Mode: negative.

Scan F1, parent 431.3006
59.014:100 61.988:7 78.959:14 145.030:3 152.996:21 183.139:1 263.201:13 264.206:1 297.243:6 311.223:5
By mass alone: 59.014 C2H3O2-. Formula candidates: C23H43O7-, score 0.26. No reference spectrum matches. CE 27.5.

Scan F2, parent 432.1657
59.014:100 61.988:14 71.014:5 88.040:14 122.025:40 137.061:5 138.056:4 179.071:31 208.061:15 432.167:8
By mass alone: 122.025 C6H4NO2-, 88.040 C3H6NO2-, 59.014 C2H3O2-. No formula scored well. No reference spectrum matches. CE 27.5.

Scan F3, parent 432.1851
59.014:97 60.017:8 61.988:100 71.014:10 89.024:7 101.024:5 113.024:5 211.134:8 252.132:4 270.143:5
By mass alone: 101.024 C4H5O3-, 89.024 C3H5O3-, 71.014 C3H3O2-, 59.014 C2H3O2-. No formula scored well. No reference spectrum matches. CE 27.5.

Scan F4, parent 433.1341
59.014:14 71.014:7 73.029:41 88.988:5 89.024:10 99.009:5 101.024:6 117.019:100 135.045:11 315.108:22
By mass alone: 101.024 C4H5O3-, 99.009 C4H3O3-, 89.024 C3H5O3-, 73.029 C3H5O2-, 71.014 C3H3O2-, 59.014 C2H3O2-. Formula candidates: C18H25O12-, score 0.40. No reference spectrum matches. CE 27.5.

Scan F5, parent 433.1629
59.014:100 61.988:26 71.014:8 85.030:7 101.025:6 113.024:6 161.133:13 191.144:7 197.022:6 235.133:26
By mass alone: 161.133 C12H17-, 113.024 C5H5O3-, 101.025 C4H5O3-, 85.030 C4H5O2-, 71.014 C3H3O2-, 59.014 C2H3O2-. No formula scored well. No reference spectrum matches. CE 27.5.

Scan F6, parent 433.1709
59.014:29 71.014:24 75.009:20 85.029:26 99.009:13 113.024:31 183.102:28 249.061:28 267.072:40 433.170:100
By mass alone: 113.024 C5H5O3-, 99.009 C4H3O3-, 85.029 C4H5O2-, 75.009 C2H3O3-, 71.014 C3H3O2-, 59.014 C2H3O2-. Possible markers: 113.024 (hexuronic acid or hexose fragment). No formula scored well. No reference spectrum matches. CE 27.5.

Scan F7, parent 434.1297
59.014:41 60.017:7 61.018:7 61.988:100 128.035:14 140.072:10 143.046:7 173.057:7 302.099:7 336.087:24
By mass alone: 173.057 C6H9N2O4-, 128.035 C5H6NO3-, 59.014 C2H3O2-. No formula scored well. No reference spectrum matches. CE 27.5.

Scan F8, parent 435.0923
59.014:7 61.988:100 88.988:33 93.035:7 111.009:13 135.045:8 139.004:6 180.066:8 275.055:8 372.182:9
By mass alone: 111.009 C5H3O3-, 93.035 C6H5O-, 59.014 C2H3O2-. Formula candidates: C14H20N4O10P-, score 0.24. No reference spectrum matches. CE 27.5.

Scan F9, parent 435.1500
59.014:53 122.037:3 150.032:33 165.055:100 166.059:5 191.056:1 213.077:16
[M+CH3COO]- of C16H24O10; a weak lead is COc1cc(C(O)C(O)CO)ccc1OC1OC(CO)C(O)C(O)C1O or something close to it. Class: Organooxygen compounds. CE 27.5.
Ranked candidates for C16H24O10 [M+CH3COO]-: COc1cc(C(O)C(O)CO)ccc1OC1OC(CO)C(O)C(O)C1O (0.57) | none of these (0.43)
Fragment ions: 59.014 C2H3O2- | 150.032 C8H6O3-• | 165.055 C9H9O3- | 213.077 C10H13O5-

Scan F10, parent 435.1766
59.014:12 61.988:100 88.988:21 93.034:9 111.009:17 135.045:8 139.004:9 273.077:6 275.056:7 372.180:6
By mass alone: 111.009 C5H3O3-, 93.034 C6H5O-, 59.014 C2H3O2-. No formula scored well. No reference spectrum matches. CE 27.5.

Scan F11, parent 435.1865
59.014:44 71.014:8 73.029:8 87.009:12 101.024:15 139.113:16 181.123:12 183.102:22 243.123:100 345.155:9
By mass alone: 139.113 C9H15O-, 101.024 C4H5O3-, 87.009 C3H3O3-, 73.029 C3H5O2-, 71.014 C3H3O2-, 59.014 C2H3O2-. No formula scored well. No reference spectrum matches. CE 27.5.

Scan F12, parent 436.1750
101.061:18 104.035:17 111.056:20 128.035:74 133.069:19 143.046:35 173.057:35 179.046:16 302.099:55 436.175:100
By mass alone: 173.057 C6H9N2O4-, 143.046 C5H7N2O3-, 128.035 C5H6NO3-, 111.056 C5H7N2O-, 104.035 C3H6NO3-, 101.061 C5H9O2-. No formula scored well. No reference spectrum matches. CE 27.5.

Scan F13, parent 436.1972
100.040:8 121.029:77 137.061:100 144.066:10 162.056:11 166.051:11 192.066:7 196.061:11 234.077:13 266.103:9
By mass alone: 144.066 C6H10NO3-, 121.029 C7H5O2-, 100.040 C4H6NO2-. No formula scored well. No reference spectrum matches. CE 27.5.

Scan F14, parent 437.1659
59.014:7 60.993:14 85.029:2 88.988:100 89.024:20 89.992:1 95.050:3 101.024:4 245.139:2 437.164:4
Formula candidates: C18H29O12-, score 0.81. Under C18H29O12-: assigned ions: 89.024 C3H5O3-, 88.988 C2HO4-, 60.993 CHO3-, 59.014 C2H3O2-. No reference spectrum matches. CE 27.5.

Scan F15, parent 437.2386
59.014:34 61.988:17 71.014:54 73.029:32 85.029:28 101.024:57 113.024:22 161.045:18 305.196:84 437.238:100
Composition C20H37O10-; not identified further. Class: Fatty Acyls. CE 27.5.
Fragment ions: 59.014 C2H3O2- | 71.014 C3H3O2- | 73.029 C3H5O2- | 85.029 C4H5O2- | 101.024 C4H5O3- | 113.024 C5H5O3- | 161.045 C6H9O5- | 437.238 C20H37O10- precursor

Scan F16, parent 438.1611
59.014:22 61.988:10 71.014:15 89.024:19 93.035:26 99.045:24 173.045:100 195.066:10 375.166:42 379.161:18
By mass alone: 99.045 C5H7O2-, 93.035 C6H5O-, 89.024 C3H5O3-, 71.014 C3H3O2-, 59.014 C2H3O2-. Possible markers: 93.035 (phenolate), 89.024 (lactate). No formula scored well. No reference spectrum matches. CE 27.5.

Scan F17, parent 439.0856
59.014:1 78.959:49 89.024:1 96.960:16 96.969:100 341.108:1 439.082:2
Ion formula probably C12H24O15P-. The call may need more than this one scan. CE 27.5.
Fragment ions: 78.959 O3P- | 96.969 H2O4P- | 439.082 C12H24O15P- precursor

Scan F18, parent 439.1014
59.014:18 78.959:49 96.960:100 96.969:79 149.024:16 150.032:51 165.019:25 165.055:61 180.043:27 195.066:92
By mass alone: 59.014 C2H3O2-. No formula scored well. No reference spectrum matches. CE 27.5.

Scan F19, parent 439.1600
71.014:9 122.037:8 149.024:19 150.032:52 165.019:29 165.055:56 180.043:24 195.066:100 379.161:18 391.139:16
[M-H]- of C21H28O10; best candidate, uncertain: COc1cc(C(O)C(CO)Oc2c(OC)cc(C(O)C(O)CO)cc2OC)ccc1O. CE 27.5.
Ranked candidates for C21H28O10 [M-H]-: COc1cc(C(O)C(CO)Oc2c(OC)cc(C(O)C(O)CO)cc2OC)ccc1O (0.63) | none of these (0.37)
Fragment ions: 71.014 C3H3O2- | 149.024 C8H5O3- | 150.032 C8H6O3-• | 165.019 C8H5O4- | 165.055 C9H9O3- | 180.043 C9H8O4-• | 195.066 C10H11O4- | 391.139 C20H23O8- (CH4O2 lost)

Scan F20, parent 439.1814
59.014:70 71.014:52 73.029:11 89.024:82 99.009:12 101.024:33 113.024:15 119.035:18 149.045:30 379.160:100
C18H31O12-; most likely C16H28O10 as [M+CH3COO]-. No structure assigned. CE 27.5.
Fragment ions: 59.014 C2H3O2- | 71.014 C3H3O2- | 73.029 C3H5O2- | 89.024 C3H5O3- | 99.009 C4H3O3- | 101.024 C4H5O3- | 113.024 C5H5O3- | 119.035 C4H7O4- | 149.045 C5H9O5-

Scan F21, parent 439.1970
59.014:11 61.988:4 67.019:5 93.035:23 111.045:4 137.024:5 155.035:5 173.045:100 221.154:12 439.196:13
Ion formula probably C22H31O9-. CE 27.5.
Fragment ions: 59.014 C2H3O2- | 67.019 C4H3O- | 93.035 C6H5O- | 111.045 C6H7O2- | 137.024 C7H5O3- | 155.035 C7H7O4- | 173.045 C7H9O5- | 221.154 C14H21O2- | 439.196 C22H31O9- precursor

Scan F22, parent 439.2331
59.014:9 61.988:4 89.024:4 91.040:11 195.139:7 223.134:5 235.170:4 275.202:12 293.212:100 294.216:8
Ion formula probably C23H35O8-. CE 27.5.

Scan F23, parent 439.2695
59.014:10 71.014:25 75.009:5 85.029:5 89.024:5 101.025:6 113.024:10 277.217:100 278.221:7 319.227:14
C24H39O7-; most likely C24H40O7 as [M-H]-. No structure assigned. CE 27.5.

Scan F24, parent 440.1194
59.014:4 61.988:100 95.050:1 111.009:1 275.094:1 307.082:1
Formula candidates: C19H22NO11-, score 0.75. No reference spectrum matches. CE 27.5.

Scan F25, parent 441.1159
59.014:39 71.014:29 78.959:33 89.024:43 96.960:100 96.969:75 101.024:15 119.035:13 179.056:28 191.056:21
By mass alone: 101.024 C4H5O3-, 89.024 C3H5O3-, 71.014 C3H3O2-, 59.014 C2H3O2-. Possible markers: 89.024 (lactate). No formula scored well. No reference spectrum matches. CE 27.5.

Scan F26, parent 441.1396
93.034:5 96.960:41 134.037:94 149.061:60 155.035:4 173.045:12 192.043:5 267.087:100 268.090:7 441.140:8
C20H25O11-; most likely C20H26O11 as [M-H]-. No structure assigned. Class: Organooxygen compounds. CE 27.5.
Fragment ions: 93.034 C6H5O- | 134.037 C8H6O2-• | 149.061 C9H9O2- | 155.035 C7H7O4- | 173.045 C7H9O5- | 441.140 C20H25O11- precursor

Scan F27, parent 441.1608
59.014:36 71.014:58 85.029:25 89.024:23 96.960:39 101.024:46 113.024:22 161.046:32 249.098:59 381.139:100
Ion formula probably C17H29O13-. CE 27.5.
Fragment ions: 59.014 C2H3O2- | 71.014 C3H3O2- | 85.029 C4H5O2- | 89.024 C3H5O3- | 101.024 C4H5O3- | 113.024 C5H5O3- | 161.046 C6H9O5-

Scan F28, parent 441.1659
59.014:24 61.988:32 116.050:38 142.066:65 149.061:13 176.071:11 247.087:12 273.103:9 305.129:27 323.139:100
By mass alone: 142.066 C10H8N-, 116.050 C8H6N-, 59.014 C2H3O2-. No formula scored well. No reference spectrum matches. CE 27.5.

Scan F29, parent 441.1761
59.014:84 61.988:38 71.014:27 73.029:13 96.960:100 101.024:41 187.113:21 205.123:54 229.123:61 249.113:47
Composition C21H29O10-; not identified further. CE 27.5.
Fragment ions: 59.014 C2H3O2- | 71.014 C3H3O2- | 73.029 C3H5O2- | 101.024 C4H5O3- | 187.113 C13H15O- | 205.123 C13H17O2-

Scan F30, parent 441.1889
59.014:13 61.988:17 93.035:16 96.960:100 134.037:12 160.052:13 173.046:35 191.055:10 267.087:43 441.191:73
By mass alone: 173.046 C7H9O5-, 93.035 C6H5O-, 59.014 C2H3O2-. Possible markers: 93.035 (phenolate). No formula scored well. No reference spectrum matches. CE 27.5.

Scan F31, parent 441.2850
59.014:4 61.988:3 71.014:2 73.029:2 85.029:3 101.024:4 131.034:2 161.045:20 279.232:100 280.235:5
Composition C24H41O7-; not identified further. CE 27.5.

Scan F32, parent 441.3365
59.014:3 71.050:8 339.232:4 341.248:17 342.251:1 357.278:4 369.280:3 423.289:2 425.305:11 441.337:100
By mass alone: 71.050 C4H7O-, 59.014 C2H3O2-. No formula scored well. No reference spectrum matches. CE 27.5.

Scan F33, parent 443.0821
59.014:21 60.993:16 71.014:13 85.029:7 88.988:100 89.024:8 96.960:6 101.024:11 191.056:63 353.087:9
Ion formula probably C18H19O13-. CE 27.5.
Fragment ions: 59.014 C2H3O2- | 60.993 CHO3- | 71.014 C3H3O2- | 85.029 C4H5O2- | 88.988 C2HO4- | 89.024 C3H5O3- | 101.024 C4H5O3- | 191.056 C7H11O6-

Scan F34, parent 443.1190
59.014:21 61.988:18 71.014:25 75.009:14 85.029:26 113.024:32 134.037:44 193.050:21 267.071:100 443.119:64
Composition C19H23O12-; not identified further. Class: Organooxygen compounds. CE 27.5.
Fragment ions: 59.014 C2H3O2- | 71.014 C3H3O2- | 75.009 C2H3O3- | 85.029 C4H5O2- | 113.024 C5H5O3- | 134.037 C8H6O2-• | 193.050 C10H9O4- | 443.119 C19H23O12- precursor

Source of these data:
Organism listed for the study: Osmanthus fragrans
MS platform: Q Exactive
Title: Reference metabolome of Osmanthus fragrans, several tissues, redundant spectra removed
